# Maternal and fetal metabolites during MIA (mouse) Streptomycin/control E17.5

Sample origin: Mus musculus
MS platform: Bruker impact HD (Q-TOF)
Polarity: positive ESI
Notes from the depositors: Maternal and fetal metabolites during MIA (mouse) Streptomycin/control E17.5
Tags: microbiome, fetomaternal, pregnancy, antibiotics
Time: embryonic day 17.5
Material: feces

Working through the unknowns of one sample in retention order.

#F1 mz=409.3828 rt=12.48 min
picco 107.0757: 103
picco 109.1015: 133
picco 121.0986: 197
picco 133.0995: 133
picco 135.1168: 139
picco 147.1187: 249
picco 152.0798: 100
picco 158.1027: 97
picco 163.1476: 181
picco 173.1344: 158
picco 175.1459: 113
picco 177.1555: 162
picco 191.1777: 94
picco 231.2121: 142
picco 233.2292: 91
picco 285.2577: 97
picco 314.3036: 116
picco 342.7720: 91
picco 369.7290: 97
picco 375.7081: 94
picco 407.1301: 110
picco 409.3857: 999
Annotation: Small ions: 163.1476 C12H19+, 135.1168 C10H15+, 109.1015 C8H13+.

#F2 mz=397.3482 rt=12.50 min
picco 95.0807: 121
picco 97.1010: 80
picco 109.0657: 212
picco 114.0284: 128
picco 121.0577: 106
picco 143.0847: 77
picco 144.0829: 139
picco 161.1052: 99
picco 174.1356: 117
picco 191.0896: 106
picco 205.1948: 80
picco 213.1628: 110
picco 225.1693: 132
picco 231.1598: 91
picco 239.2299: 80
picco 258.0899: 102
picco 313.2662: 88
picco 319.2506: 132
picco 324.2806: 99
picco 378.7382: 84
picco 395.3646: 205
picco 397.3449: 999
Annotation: Small ions: 143.0847 C11H11+, 97.1010 C7H13+.

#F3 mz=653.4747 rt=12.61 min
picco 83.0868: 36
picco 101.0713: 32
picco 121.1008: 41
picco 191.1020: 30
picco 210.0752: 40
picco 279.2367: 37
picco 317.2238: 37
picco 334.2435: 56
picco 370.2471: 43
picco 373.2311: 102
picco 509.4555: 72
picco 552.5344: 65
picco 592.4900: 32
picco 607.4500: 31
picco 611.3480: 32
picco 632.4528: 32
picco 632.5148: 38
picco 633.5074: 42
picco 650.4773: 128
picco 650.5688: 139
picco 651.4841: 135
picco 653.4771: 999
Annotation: Small ions: 121.1008 C9H13+, 101.0713 C4H9N2O+.
